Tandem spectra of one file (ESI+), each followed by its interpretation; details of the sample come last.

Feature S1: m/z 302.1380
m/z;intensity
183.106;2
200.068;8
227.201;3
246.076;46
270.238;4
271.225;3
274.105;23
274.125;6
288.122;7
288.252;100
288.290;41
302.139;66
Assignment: Tentative composition C17H20NO4+. Much of the strong signal is not assigned to this ion. RT = 0.9 min

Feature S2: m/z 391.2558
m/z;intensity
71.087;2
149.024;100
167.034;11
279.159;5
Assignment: Formula candidates: C22H35N2O4+ 0.12. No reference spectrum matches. RT = 17.5 min

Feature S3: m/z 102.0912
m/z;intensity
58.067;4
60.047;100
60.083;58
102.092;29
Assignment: Tentative composition C5H12NO+. Much of the strong signal is not assigned to this ion. RT = 9.9 min

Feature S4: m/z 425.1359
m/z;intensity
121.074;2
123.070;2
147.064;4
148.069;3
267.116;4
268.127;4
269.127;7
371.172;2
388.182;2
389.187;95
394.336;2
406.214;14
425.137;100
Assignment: Tentative composition C22H26KO6+. This ion alone may not settle the call. Much of the strong signal is not assigned to this ion. RT = 0.5 min

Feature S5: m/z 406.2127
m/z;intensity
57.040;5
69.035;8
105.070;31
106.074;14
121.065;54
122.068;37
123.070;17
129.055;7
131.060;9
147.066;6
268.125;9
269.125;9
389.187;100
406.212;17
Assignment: Tentative composition C22H30NO6+. The selected precursor is its M+2 isotope peak. RT = 0.5 min

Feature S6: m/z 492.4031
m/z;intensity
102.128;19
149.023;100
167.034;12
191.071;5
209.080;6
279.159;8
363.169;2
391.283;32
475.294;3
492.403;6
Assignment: Tentative composition C30H54NO4+. A better scan would help confirm this. RT = 6.7 min.
Peak formulas, by exact mass: 492.403 precursor; 391.283 C24H39O4+; 279.159 C16H23O4+; 209.080 C11H13O4+; 191.071 C11H11O3+; 167.034 C8H7O4+; 149.023 C8H5O3+

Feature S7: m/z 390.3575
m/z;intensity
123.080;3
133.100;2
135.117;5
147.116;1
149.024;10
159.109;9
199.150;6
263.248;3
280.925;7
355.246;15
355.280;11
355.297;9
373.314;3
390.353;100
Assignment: Fragments with one fitting formula: 147.116 C11H15+, 135.117 C10H15+. No formula scored well. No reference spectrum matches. RT = 3.2 min

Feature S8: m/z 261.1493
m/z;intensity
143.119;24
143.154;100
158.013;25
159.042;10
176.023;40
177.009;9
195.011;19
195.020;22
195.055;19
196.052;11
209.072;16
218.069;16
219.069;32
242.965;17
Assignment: Fragments with one fitting formula: 143.154 C8H19N2+, 143.119 C7H15N2O+. No formula scored well. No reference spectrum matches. RT = 8.0 min

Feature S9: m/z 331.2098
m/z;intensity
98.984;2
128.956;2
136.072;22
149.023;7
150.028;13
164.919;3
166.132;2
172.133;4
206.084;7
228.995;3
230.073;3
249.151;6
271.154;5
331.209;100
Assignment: No formula scored well. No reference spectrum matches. RT = 0.5 min

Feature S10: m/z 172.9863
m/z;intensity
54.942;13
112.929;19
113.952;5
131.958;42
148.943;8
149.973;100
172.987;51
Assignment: Reads as inorganic or metal-containing ion. RT = 2.4 min

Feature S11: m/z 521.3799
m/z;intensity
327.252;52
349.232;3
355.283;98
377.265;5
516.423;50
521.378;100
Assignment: Tentative composition C29H54NaO6+. RT = 6.0 min.
Peak formulas, by exact mass: 521.378 precursor; 377.265 C21H38NaO4+

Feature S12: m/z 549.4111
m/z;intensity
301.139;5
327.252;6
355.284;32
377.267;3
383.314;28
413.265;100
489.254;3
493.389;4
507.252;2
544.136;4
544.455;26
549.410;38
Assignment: Tentative composition C31H58NaO6+. Much of the strong signal is not assigned to this ion. RT = 6.7 min

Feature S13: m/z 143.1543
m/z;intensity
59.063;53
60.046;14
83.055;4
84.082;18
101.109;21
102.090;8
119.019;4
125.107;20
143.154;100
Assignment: Losses from the precursor: C3H9N to 84.082. Fragments with one fitting formula: 84.082 C5H10N+. Commonly read as 84.082 (lysine or pipecolate immonium), though other structures fit. No formula scored well. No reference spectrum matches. RT = 8.0 min

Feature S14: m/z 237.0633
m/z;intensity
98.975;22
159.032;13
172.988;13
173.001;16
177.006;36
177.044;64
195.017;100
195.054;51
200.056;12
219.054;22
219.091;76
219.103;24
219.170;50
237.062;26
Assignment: Reads as metal adduct ion. RT = 1.0 min

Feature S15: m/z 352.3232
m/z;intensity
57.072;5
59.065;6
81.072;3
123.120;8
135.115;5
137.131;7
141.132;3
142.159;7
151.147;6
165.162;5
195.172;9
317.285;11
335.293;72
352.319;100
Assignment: Ion formula C22H42NO2+; adduct and structure open. A better scan would help confirm this. RT = 2.1 min.
Peak formulas, by exact mass: 352.319 precursor; 335.293 C22H39O2+ loss of NH3; 317.285 C22H37O+ loss of H2O + NH3; 151.147 C11H19+; 142.159 C9H20N+

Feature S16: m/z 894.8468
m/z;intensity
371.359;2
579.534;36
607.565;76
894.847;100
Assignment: Ion C56H112NO6+, likely [M+NH4]+ of C56H108O6; structure open. Class: Glycerolipids. RT = 11.3 min.
Peak formulas, by exact mass: 894.847 precursor; 607.565 C39H75O4+; 579.534 C37H71O4+

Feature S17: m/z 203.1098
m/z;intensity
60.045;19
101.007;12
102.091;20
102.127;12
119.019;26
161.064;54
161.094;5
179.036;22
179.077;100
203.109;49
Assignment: Losses from the precursor: C3H6 to 161.064. No formula scored well. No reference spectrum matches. RT = 13.6 min

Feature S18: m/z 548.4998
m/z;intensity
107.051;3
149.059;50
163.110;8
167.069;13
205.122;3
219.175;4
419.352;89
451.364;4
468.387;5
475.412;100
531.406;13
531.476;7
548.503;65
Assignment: Likely Irganox 1076, CCCCCCCCCCCCCCCCCCOC(=O)CCc1cc(C(C)(C)C)c(O)c(C(C)(C)C)c1 or a close isomer (C35H62O3, [M+NH4]+). Class: Fatty Acyls. RT = 16.9 min.
Peak formulas, by exact mass: 548.503 precursor; 531.476 C35H63O3+ loss of NH3; 475.412 C31H55O3+ loss of C4H11N; 419.352 C27H47O3+; 167.069 C9H11O3+; 149.059 C9H9O2+
Chance of each structure for C35H62O3 [M+NH4]+: Irganox 1076, CCCCCCCCCCCCCCCCCCOC(=O)CCc1cc(C(C)(C)C)c(O)c(C(C)(C)C)c1 0.77; octadecyl 3-(2,3-ditert-butyl-4-hydroxyphenyl)propanoate, CCCCCCCCCCCCCCCCCCOC(=O)CCc1ccc(O)c(C(C)(C)C)c1C(C)(C)C 0.03; other 0.20

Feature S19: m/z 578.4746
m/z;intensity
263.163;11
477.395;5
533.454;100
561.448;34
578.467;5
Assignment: Ion C35H64NO5+, likely [M+NH4]+ of C35H60O5; structure open. RT = 7.4 min.
Peak formulas, by exact mass: 561.448 C35H61O5+ loss of NH3; 533.454 C34H61O4+ loss of CH3NO; 477.395 C30H53O4+; 263.163 C16H23O3+

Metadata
This injection: run type: pooled QC
Title: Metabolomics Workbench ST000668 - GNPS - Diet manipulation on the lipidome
